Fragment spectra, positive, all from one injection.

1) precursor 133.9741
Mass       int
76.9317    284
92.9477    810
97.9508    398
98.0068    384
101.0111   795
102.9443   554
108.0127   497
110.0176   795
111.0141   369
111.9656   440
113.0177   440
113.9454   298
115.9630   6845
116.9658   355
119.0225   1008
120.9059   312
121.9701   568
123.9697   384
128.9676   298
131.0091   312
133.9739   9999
Likely inorganic or metal-containing ion. A better scan would help confirm this. Elutes at 14.6 min.

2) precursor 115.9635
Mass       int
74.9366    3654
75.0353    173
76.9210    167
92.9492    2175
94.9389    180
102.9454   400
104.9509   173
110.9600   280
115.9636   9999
Likely inorganic or metal-containing ion. Elutes at 14.6 min.

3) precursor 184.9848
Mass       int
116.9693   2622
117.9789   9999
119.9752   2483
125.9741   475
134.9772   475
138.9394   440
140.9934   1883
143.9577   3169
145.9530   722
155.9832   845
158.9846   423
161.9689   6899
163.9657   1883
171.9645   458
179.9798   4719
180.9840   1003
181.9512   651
Likely inorganic or metal-containing ion. Elutes at 14.6 min.

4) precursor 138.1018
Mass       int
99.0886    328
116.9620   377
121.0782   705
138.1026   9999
The ion is C7H12N3+. A better scan would help confirm this. Elutes at 14.6 min.

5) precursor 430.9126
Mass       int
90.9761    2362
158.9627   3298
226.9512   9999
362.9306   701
Likely inorganic or metal-containing ion. Elutes at 14.6 min.

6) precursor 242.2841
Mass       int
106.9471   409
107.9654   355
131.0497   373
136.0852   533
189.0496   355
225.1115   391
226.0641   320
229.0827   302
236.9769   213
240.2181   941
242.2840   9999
Tentative composition C16H36N+. Elutes at 14.6 min.

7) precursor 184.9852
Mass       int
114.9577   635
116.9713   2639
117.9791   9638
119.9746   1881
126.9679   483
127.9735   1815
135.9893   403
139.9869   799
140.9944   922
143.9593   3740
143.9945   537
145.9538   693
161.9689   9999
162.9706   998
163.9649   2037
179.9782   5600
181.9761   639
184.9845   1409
Likely inorganic or metal-containing ion. Elutes at 14.7 min.

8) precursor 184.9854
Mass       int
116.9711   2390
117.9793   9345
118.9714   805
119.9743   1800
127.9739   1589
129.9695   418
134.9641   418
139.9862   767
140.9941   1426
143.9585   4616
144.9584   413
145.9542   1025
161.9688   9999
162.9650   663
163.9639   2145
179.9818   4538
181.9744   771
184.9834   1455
Likely inorganic or metal-containing ion. Elutes at 14.6 min.

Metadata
Sample origin: Citrus sinensis
Mass spectrometer: maXis 4G
Preparation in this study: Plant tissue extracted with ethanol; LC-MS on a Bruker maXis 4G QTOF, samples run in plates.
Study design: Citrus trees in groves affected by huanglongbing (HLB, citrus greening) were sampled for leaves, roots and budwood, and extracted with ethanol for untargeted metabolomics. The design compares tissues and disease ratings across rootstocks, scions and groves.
Strain: Hamlin
Health: Sick
Material: Leaf
Genotype: rootstock: Swingle
Hlb disease rating: 3
Title: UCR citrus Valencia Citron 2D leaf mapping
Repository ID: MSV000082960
